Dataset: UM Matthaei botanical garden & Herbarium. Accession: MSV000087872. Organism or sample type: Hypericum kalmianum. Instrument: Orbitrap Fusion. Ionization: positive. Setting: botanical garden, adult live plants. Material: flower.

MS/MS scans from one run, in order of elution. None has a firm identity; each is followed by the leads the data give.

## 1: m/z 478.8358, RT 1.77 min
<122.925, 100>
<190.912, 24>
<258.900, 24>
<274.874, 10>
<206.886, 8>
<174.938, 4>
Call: Likely inorganic or metal-containing ion.

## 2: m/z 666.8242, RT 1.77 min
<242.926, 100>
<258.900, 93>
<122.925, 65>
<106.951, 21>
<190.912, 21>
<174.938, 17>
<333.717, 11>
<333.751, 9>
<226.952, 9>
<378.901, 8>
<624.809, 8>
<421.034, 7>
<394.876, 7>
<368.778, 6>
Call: Likely inorganic or metal-containing ion.

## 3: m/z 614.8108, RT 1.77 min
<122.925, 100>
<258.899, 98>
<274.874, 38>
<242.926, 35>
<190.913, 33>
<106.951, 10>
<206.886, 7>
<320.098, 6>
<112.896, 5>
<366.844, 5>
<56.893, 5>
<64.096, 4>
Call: Likely inorganic or metal-containing ion.

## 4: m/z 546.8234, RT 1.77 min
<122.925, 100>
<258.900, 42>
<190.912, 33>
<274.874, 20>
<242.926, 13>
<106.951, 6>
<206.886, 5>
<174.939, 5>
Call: Likely inorganic or metal-containing ion.

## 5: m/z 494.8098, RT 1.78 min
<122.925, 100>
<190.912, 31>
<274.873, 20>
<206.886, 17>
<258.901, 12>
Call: Likely inorganic or metal-containing ion.

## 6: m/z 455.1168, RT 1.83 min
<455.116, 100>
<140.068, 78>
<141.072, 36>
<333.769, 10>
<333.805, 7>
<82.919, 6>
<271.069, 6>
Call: Ion formula C18H24NaO12+; adduct and structure open. This ion alone may not settle the call. Some main peaks are unassigned, so the spectrum may be mixed.

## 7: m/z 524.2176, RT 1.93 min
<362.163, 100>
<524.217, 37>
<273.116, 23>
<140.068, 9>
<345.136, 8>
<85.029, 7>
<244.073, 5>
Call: Precursor loses C6H10O5 to 362.163. Small ions: 85.029 C4H5O2+.

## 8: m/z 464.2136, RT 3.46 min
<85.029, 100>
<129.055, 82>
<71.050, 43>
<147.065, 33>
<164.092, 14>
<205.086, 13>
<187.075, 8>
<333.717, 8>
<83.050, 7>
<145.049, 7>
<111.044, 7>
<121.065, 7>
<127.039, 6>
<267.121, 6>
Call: Tentatively CC1OC(OCC2OC(OCCc3ccc(O)cc3)C(O)C(O)C2O)C(O)C(O)C1O or a related isomer (C20H30O11, [M+NH4]+). Class: Organooxygen compounds.
Chance of each structure for C20H30O11 [M+NH4]+: 8% crosatoside B, CC1OC(OC2C(OCCc3ccc(O)cc3)OC(CO)C(O)C2O)C(O)C(O)C1O | 7% CC1OC(OCC2OC(Oc3ccc(CCO)cc3)C(O)C(O)C2O)C(O)C(O)C1O | 5% CC1OC(OCC2OC(OCCc3ccc(O)cc3)C(O)C(O)C2O)C(O)C(O)C1O | 80% other
Annotated peaks: 71.050 C4H7O+ | 83.050 C5H7O+ | 85.029 C4H5O2+ | 111.044 C6H7O2+ | 121.065 C8H9O+ | 127.039 C6H7O3+ | 129.055 C6H9O3+ | 145.049 C6H9O4+ | 147.065 C6H11O4+ | 164.092 C6H14NO4+ | 187.075 C12H11O2+ | 205.086 C12H13O3+

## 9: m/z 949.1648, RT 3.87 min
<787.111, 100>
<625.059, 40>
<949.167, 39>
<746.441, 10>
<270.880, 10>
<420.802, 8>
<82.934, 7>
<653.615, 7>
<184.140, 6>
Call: Ion formula probably C42H38NaO24+.
Annotated peaks: 625.059 C30H18NaO14+ | 787.111 C36H28NaO19+ | 949.167 precursor

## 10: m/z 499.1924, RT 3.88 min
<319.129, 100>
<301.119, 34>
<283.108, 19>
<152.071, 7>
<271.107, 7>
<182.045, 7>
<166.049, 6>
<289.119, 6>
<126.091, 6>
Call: C22H31N2O11+; most likely C22H30N2O11 as [M+H]+. No structure assigned.
Annotated peaks: 126.091 C7H12NO+ | 152.071 C8H10NO2+ | 166.049 C8H8NO3+ | 182.045 C8H8NO4+ | 271.107 C15H15N2O3+ | 289.119 C15H17N2O4+ | 301.119 C16H17N2O4+ | 319.129 C16H19N2O5+

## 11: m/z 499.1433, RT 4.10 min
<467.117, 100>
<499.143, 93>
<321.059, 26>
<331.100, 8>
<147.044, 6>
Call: Ranked ion formulas (unconfirmed): C20H28NaO13+, score 0.49; C26H27O8S+, score 0.12. Precursor loses CH4O to 467.117.

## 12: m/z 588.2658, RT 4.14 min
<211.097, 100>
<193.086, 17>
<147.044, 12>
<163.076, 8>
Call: Tentatively COc1cc(C(O)C(CO)Oc2c(OC)cc(CCCO)cc2OC)ccc1OC1OC(CO)C(O)C(O)C1O or a related isomer (C27H38O13, [M+NH4]+). Class: Lignan glycosides.
Annotated peaks: 147.044 C9H7O2+ | 163.076 C10H11O2+ | 193.086 C11H13O3+ | 211.097 C11H15O4+

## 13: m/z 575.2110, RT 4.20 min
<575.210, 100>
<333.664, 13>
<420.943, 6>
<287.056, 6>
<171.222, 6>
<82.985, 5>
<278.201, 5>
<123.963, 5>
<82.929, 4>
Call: Ion formula probably C27H36NaO12+. This scan alone may not settle the call.

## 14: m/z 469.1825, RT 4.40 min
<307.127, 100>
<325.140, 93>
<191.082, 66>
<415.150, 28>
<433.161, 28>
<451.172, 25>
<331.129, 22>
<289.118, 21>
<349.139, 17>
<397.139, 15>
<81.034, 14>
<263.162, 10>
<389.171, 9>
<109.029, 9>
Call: Ion formula probably C21H29N2O10+.
Annotated peaks: 81.034 C5H5O+ | 109.029 C6H5O2+ | 191.082 C10H11N2O2+ | 289.118 C15H17N2O4+ | 325.140 C15H21N2O6+ | 331.129 C17H19N2O5+ | 349.139 C17H21N2O6+ | 389.171 C20H25N2O6+ | 397.139 C21H21N2O6+ | 415.150 C21H23N2O7+ | 433.161 C21H25N2O8+ | 451.172 C21H27N2O9+

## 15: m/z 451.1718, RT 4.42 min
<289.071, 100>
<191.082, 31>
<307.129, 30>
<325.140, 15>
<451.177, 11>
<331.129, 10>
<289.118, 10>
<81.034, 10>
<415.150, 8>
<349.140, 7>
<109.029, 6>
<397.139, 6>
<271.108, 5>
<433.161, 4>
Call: Ion formula probably C21H27N2O9+. This ion alone may not settle the call.
Annotated peaks: 81.034 C5H5O+ | 109.029 C6H5O2+ | 191.082 C10H11N2O2+ | 271.108 C15H15N2O3+ | 289.071 C15H13O6+ | 289.118 C15H17N2O4+ | 307.129 C15H19N2O5+ | 325.140 C15H21N2O6+ | 331.129 C17H19N2O5+ | 349.140 C17H21N2O6+ | 397.139 C21H21N2O6+ | 415.150 C21H23N2O7+ | 433.161 C21H25N2O8+ | 451.177 precursor

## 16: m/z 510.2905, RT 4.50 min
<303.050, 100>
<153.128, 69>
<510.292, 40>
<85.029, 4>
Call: Ion formula C23H44NO11+; adduct and structure open. This scan alone may not settle the call.

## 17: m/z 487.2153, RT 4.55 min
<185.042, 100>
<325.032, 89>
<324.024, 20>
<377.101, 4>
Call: Ion formula probably C23H35O11+. This scan alone may not settle the call.

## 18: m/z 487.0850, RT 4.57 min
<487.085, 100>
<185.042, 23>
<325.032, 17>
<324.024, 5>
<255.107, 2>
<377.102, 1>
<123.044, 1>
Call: Tentatively Hyperoside, O=c1c(OC2OC(CO)C(O)C(O)C2O)c(-c2ccc(O)c(O)c2)oc2cc(O)cc(O)c12 or a related isomer (C21H20O12, [M+Na]+). Class: Flavonoids.
Chance of each structure for C21H20O12 [M+Na]+: 65% Hyperoside, O=c1c(OC2OC(CO)C(O)C(O)C2O)c(-c2ccc(O)c(O)c2)oc2cc(O)cc(O)c12 | 8% Isoquercitroside, O=c1c(OC2OC(C(O)CO)C(O)C2O)c(-c2ccc(O)c(O)c2)oc2cc(O)cc(O)c12 | 27% other
Annotated peaks: 123.044 C7H7O2+ | 185.042 C6H10NaO5+ | 324.024 C15H9NaO7+• | 325.032 C15H10NaO7+ | 487.085 precursor

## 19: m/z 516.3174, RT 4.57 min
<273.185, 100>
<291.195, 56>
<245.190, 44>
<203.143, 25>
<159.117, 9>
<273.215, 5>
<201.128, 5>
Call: Ion formula probably C27H42N5O5+. This ion alone may not settle the call.
Annotated peaks: 159.117 C12H15+ | 201.128 C14H17O+ | 203.143 C14H19O+ | 245.190 C17H25O+ | 273.185 C18H25O2+ | 291.195 C18H27O3+

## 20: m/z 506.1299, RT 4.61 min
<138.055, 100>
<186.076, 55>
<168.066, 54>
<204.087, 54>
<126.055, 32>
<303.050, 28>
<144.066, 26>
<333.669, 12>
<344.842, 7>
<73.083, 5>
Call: [M+H]+ of C23H23NO12; best candidate, uncertain: CC(=O)NC1C(Oc2c(-c3ccc(O)c(O)c3)oc3cc(O)cc(O)c3c2=O)OC(CO)C(O)C1O. Class: Flavonoids.
Chance of each structure for C23H23NO12 [M+H]+: 53% CC(=O)NC1C(Oc2c(-c3ccc(O)c(O)c3)oc3cc(O)cc(O)c3c2=O)OC(CO)C(O)C1O | 47% other
Annotated peaks: 126.055 C6H8NO2+ | 138.055 C7H8NO2+ | 144.066 C6H10NO3+ | 168.066 C8H10NO3+ | 186.076 C8H12NO4+ | 204.087 C8H14NO5+ | 303.050 C15H11O7+

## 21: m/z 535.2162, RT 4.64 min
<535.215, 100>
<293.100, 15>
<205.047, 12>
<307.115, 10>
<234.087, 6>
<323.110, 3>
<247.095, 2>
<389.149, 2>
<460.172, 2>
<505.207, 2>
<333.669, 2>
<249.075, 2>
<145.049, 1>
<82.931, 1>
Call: [M+Na]+ of C25H36O11, probably COc1cc(C(O)C(CO)Oc2c(OC)cc(CCCO)cc2OC)cc(OC)c1OC(CO)CO.
Chance of each structure for C25H36O11 [M+Na]+: 70% COc1cc(C(O)C(CO)Oc2c(OC)cc(CCCO)cc2OC)cc(OC)c1OC(CO)CO | 30% other
Annotated peaks: 145.049 C6H9O4+ | 205.047 C9H10NaO4+ | 234.087 C11H15NaO4+• | 247.095 C12H16NaO4+ | 249.075 C11H14NaO5+ | 293.100 C13H18NaO6+ | 307.115 C14H20NaO6+ | 323.110 C14H20NaO7+ | 505.207 C24H34NaO10+ | 535.215 precursor

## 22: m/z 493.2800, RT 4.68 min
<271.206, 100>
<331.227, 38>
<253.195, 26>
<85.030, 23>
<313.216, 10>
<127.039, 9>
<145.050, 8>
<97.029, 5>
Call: C27H41O8+; most likely C27H40O8 as [M+H]+. No structure assigned.
Annotated peaks: 97.029 C5H5O2+ | 127.039 C6H7O3+ | 145.050 C6H9O4+ | 253.195 C19H25+ | 271.206 C19H27O+ | 313.216 C21H29O2+ | 331.227 C21H31O3+

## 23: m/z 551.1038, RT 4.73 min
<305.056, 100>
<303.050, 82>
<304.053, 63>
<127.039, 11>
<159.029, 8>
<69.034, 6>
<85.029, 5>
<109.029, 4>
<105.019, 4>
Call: C24H23O15+; most likely C24H22O15 as [M+H]+. No structure assigned. Class: Flavonoids.
Annotated peaks: 69.034 C4H5O+ | 85.029 C4H5O2+ | 105.019 C3H5O4+ | 109.029 C6H5O2+ | 127.039 C6H7O3+ | 159.029 C6H7O5+ | 303.050 C15H11O7+

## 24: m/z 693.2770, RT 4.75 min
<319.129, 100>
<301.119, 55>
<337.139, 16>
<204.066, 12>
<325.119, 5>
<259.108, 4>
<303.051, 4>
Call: C35H41N4O11+; most likely C35H40N4O11 as [M+H]+. No structure assigned. Class: Tetrapyrroles and derivatives.
Chance of each structure for C35H40N4O11 [M+H]+: 11% COC(=O)C1C(=O)c2c([nH]c(Cc3[nH]c(C=O)c(C)c3CCO)c2C)C1c1[nH]c(C=C2NC(=O)C(C(O)CO)=C2CO)c(C)c1CCC(=O)O (in silico) | 89% other
Annotated peaks: 204.066 C11H10NO3+ | 259.108 C14H15N2O3+ | 301.119 C16H17N2O4+ | 319.129 C16H19N2O5+ | 325.119 C18H17N2O4+ | 337.139 C16H21N2O6+

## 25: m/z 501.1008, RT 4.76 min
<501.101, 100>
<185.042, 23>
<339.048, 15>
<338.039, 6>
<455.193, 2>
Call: Tentatively Isorhamnetin-3-O-glucoside, COc1cc(-c2oc3cc(O)cc(O)c3c(=O)c2OC2OC(CO)C(O)C(O)C2O)ccc1O or a related isomer (C22H22O12, [M+Na]+). Class: Flavonoids.
Chance of each structure for C22H22O12 [M+Na]+: 64% Isorhamnetin-3-O-glucoside, COc1cc(-c2oc3cc(O)cc(O)c3c(=O)c2OC2OC(CO)C(O)C(O)C2O)ccc1O | 20% Rhamnetin 3-galactoside, COc1cc(O)c2c(=O)c(OC3OC(CO)C(O)C(O)C3O)c(-c3ccc(O)c(O)c3)oc2c1 | 16% other
Annotated peaks: 185.042 C6H10NaO5+ | 338.039 C16H11NaO7+• | 339.048 C16H12NaO7+ | 501.101 precursor

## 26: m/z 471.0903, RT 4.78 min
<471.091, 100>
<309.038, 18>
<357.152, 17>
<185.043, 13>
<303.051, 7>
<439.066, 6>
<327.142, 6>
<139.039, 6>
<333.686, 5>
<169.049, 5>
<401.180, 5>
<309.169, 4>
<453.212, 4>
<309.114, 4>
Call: Tentatively Kaempferol-3-O-glucoside, O=c1c(OC2OC(CO)C(O)C(O)C2O)c(-c2ccc(O)cc2)oc2cc(O)cc(O)c12 or a related isomer (C21H20O11, [M+Na]+).
Chance of each structure for C21H20O11 [M+Na]+: 43% Kaempferol-3-O-glucoside, O=c1c(OC2OC(CO)C(O)C(O)C2O)c(-c2ccc(O)cc2)oc2cc(O)cc(O)c12 | 57% other
Annotated peaks: 139.039 C7H7O3+ | 169.049 C8H9O4+ | 185.043 C6H10NaO5+ | 303.051 C15H11O7+ | 309.038 C15H10NaO6+ | 439.066 C20H16NaO10+ | 471.091 precursor

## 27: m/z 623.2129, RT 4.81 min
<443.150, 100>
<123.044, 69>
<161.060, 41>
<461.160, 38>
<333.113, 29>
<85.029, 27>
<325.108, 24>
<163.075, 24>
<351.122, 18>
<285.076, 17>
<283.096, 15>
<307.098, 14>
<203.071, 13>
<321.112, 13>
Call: Ion formula probably C33H35O12+.
Annotated peaks: 85.029 C4H5O2+ | 123.044 C7H7O2+ | 161.060 C10H9O2+ | 163.075 C10H11O2+ | 203.071 C12H11O3+ | 283.096 C17H15O4+ | 285.076 C16H13O5+ | 307.098 C19H15O4+ | 321.112 C20H17O4+ | 325.108 C19H17O5+ | 333.113 C21H17O4+ | 351.122 C21H19O5+ | 443.150 C27H23O6+ | 461.160 C27H25O7+

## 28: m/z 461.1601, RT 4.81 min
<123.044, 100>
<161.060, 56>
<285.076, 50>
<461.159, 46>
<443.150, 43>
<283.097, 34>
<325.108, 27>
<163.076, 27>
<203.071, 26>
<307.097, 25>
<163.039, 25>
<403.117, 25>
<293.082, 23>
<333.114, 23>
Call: C27H25O7+; most likely C27H24O7 as [M+H]+. No structure assigned.
Annotated peaks: 123.044 C7H7O2+ | 161.060 C10H9O2+ | 163.039 C9H7O3+ | 163.076 C10H11O2+ | 203.071 C12H11O3+ | 283.097 C17H15O4+ | 285.076 C16H13O5+ | 293.082 C18H13O4+ | 307.097 C19H15O4+ | 325.108 C19H17O5+ | 333.114 C21H17O4+ | 403.117 C24H19O6+ | 443.150 C27H23O6+ | 461.159 precursor

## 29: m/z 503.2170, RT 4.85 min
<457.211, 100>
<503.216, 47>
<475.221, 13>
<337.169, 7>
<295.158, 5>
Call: Ranked ion formulas (unconfirmed): C21H35N4O8S+, score 0.10. Precursor loses CO to 475.221, CH2O2 to 457.211.
